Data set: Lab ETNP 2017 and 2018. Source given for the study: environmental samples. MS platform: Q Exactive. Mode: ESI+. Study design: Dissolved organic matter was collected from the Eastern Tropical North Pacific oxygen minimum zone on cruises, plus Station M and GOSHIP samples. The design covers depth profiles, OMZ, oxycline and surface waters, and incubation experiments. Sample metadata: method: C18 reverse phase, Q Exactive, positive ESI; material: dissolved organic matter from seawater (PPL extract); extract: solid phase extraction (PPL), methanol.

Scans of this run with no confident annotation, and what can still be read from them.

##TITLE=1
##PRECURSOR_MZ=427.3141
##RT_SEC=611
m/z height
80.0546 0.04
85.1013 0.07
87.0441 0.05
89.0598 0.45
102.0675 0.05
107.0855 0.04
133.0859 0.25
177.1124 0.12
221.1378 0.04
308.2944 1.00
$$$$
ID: Small ions: 133.0859 C6H13O3+, 89.0598 C4H9O2+, 85.1013 C6H13+. No formula scored well. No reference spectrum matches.

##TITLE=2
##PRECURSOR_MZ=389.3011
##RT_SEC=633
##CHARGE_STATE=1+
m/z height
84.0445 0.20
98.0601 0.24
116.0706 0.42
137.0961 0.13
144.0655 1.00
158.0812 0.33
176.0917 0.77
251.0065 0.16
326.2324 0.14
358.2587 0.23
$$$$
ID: Ion formula probably C20H41N2O5+.
Annotated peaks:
  84.0445 C4H6NO+
  98.0601 C5H8NO+
  116.0706 C5H10NO2+
  137.0961 C9H13O+
  144.0655 C6H10NO3+
  158.0812 C7H12NO3+
  176.0917 C7H14NO4+
  326.2324 C18H32NO4+ (loss of C2H9NO)
  358.2587 C19H36NO5+ (loss of CH5N)

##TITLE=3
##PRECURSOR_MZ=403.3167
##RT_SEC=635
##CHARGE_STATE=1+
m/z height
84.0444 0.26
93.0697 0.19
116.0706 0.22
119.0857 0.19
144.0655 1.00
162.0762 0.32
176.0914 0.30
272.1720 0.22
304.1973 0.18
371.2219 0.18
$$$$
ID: C21H43N2O5+; most likely C21H39NO5 as [M+NH4]+. No structure assigned. A better scan would help confirm this.
Annotated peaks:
  84.0444 C4H6NO+
  93.0697 C7H9+
  116.0706 C5H10NO2+
  119.0857 C9H11+
  144.0655 C6H10NO3+
  162.0762 C6H12NO4+
  176.0914 C7H14NO4+

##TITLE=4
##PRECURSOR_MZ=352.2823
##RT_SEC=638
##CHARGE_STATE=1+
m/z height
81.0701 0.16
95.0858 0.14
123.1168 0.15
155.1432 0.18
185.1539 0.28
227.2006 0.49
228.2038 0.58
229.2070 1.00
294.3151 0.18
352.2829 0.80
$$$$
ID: Ion formula probably C19H39NNaO3+. Another ion of the same compound would help confirm this.

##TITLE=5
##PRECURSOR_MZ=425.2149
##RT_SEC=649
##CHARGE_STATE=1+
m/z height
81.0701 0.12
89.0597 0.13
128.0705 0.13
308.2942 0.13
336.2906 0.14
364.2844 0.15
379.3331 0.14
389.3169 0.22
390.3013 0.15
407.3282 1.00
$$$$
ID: Ion formula probably C20H34NaO8+. A better scan would help confirm this. Some main peaks are unassigned, so the spectrum may be mixed.

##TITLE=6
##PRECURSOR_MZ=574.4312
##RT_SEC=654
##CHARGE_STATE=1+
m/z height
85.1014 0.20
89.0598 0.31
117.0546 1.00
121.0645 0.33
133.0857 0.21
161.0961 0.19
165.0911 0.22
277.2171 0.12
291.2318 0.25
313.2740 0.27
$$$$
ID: C31H60NO8+; most likely C31H56O8 as [M+NH4]+. No structure assigned. A better scan would help confirm this.
Annotated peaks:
  85.1014 C6H13+
  117.0546 C5H9O3+
  121.0645 C8H9O+
  161.0961 C11H13O+
  165.0911 C10H13O2+
  277.2171 C18H29O2+
  291.2318 C19H31O2+
  313.2740 C19H37O3+

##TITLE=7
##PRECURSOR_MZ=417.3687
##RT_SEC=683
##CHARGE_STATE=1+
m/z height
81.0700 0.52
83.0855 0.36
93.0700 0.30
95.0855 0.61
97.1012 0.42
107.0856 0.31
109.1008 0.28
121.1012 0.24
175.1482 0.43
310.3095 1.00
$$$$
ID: Candidate ion formulas, none certain: C23H49N2O4+ (91% of fragment height). Assuming C23H49N2O4+: peaks explained: 310.3095 C20H40NO+, 175.1482 C13H19+, 121.1012 C9H13+, 109.1008 C8H13+, 107.0856 C8H11+, 97.1012 C7H13+, 95.0855 C7H11+, 93.0700 C7H9+, 83.0855 C6H11+, 81.0700 C6H9+. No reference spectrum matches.

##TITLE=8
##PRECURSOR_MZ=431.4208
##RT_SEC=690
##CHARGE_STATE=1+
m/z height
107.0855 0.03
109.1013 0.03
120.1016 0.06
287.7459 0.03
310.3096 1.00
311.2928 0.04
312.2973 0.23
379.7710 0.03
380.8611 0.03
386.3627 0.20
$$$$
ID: Mass differences fit C2H7N to 386.3627. Small ions: 120.1016 C5H14NO2+. No formula scored well. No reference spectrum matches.

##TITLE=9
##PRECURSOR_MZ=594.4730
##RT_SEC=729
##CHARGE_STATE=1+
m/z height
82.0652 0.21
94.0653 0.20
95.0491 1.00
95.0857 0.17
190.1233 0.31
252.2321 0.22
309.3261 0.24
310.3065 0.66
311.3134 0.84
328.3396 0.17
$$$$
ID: Ion formula probably C35H64NO6+. Another ion of the same compound would help confirm this.
Annotated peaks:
  82.0652 C5H8N+
  94.0653 C6H8N+
  95.0491 C6H7O+
  95.0857 C7H11+
  190.1233 C12H16NO+
  252.2321 C16H30NO+

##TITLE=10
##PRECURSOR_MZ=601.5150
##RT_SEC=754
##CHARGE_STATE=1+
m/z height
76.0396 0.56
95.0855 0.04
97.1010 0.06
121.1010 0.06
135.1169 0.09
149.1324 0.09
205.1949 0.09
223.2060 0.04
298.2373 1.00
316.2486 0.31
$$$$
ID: Candidate ion formulas, none certain: C34H69N2O6+ (91% of fragment height). Assuming C34H69N2O6+: fragments: 316.2486 C17H34NO4+, 298.2373 C17H32NO3+, 205.1949 C15H25+, 149.1324 C11H17+, 135.1169 C10H15+, 121.1010 C9H13+, 97.1010 C7H13+, 76.0396 C2H6NO2+. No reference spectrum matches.
